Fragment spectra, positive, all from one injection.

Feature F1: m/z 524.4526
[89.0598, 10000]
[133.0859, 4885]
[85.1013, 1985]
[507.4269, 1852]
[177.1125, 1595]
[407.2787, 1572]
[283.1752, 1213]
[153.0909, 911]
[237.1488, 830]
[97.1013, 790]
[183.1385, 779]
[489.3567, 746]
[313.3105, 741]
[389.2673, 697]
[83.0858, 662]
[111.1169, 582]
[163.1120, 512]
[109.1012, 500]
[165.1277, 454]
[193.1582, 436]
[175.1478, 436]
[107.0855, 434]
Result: C28H62NO7+; most likely C28H58O7 as [M+NH4]+. No structure assigned. This scan alone may not settle the call. RT 11.9 min.
Annotated peaks: 507.4269 = C28H59O7+ (loss of NH3); 283.1752 = C12H27O7+; 237.1488 = C14H21O3+; 193.1582 = C13H21O+; 183.1385 = C11H19O2+; 175.1478 = C13H19+; 165.1277 = C11H17O+; 163.1120 = C11H15O+; 153.0909 = C9H13O2+; 111.1169 = C8H15+; 109.1012 = C8H13+; 107.0855 = C8H11+; 97.1013 = C7H13+; 85.1013 = C6H13+; 83.0858 = C6H11+
Possible structures for C28H58O7 [M+NH4]+ (probability): CCCCCCCCCCCCCCCCOCCOCCOCCOCCOCCOCCO: 0.34; none of these: 0.66

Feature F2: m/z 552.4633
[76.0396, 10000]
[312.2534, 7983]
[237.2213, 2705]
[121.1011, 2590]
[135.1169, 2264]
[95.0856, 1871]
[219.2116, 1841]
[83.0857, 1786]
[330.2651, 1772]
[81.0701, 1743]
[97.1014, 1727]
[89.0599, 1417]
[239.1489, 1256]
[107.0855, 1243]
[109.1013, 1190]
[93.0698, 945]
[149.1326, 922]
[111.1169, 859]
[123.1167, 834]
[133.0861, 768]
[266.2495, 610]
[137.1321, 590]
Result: [M+H]+ of C33H61NO5; a weak lead is CC(C)CCCCCCCC=CCCC(=O)OC(CCCCCCCCCCC(C)C)CC(=O)NCC(=O)O or something close to it. Class: Carboxylic acids and derivatives. RT 11.8 min.
Annotated peaks: 312.2534 = C18H34NO3+; 237.2213 = C16H29O+; 219.2116 = C16H27+; 149.1326 = C11H17+; 137.1321 = C10H17+; 135.1169 = C10H15+; 123.1167 = C9H15+; 111.1169 = C8H15+; 109.1013 = C8H13+; 107.0855 = C8H11+; 97.1014 = C7H13+; 95.0856 = C7H11+; 93.0698 = C7H9+; 83.0857 = C6H11+; 81.0701 = C6H9+; 76.0396 = C2H6NO2+
Possible structures for C33H61NO5 [M+H]+ (probability): CC(C)CCCCCCCC=CCCC(=O)OC(CCCCCCCCCCC(C)C)CC(=O)NCC(=O)O: 0.18; 2-[8-[(Z)-pentadec-9-enoyl]oxyhexadecanoylamino]acetic acid, CCCCCC=CCCCCCCCC(=O)OC(CCCCCCCC)CCCCCCC(=O)NCC(=O)O: 0.09; none of these: 0.73

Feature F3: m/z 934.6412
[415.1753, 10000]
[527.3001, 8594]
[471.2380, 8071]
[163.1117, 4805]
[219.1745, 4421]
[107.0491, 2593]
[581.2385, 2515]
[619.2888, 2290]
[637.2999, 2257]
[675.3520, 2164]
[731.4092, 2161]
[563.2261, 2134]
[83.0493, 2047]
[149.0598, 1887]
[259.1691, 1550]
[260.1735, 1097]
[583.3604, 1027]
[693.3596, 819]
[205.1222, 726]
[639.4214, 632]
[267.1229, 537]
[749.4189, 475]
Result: [M+NH4]+ of C56H84O10, probably CC(C)(C)c1cc(CCC(=O)OCC(CO)(COC(=O)CCc2cc(C(C)(C)C)c(O)c(C(C)(C)C)c2)COC(=O)CCc2cc(C(C)(C)C)c(O)c(C(C)(C)C)c2)cc(C(C)(C)C)c1O. RT 11.9 min.
Annotated peaks: 637.2999 = C36H45O10+; 581.2385 = C32H37O10+; 527.3001 = C31H43O7+; 471.2380 = C27H35O7+; 415.1753 = C23H27O7+; 267.1229 = C14H19O5+; 259.1691 = C17H23O2+; 219.1745 = C15H23O+; 205.1222 = C13H17O2+; 163.1117 = C11H15O+; 149.0598 = C9H9O2+; 107.0491 = C7H7O+ hydroxybenzyl; 83.0493 = C5H7O+
Possible structures for C56H84O10 [M+NH4]+ (probability): CC(C)(C)c1cc(CCC(=O)OCC(CO)(COC(=O)CCc2cc(C(C)(C)C)c(O)c(C(C)(C)C)c2)COC(=O)CCc2cc(C(C)(C)C)c(O)c(C(C)(C)C)c2)cc(C(C)(C)C)c1O: 0.74; none of these: 0.26

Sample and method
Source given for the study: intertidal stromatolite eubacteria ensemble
Instrument: Q Exactive
Study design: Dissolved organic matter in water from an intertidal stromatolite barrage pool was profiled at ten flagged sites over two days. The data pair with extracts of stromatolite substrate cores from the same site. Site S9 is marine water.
Sample: extract: methanol (100%); method: C18 reverse phase, positive ESI, Q Exactive; setting: stromatolite barrage pool; material: pool water (dissolved organic matter); site: S6
Project: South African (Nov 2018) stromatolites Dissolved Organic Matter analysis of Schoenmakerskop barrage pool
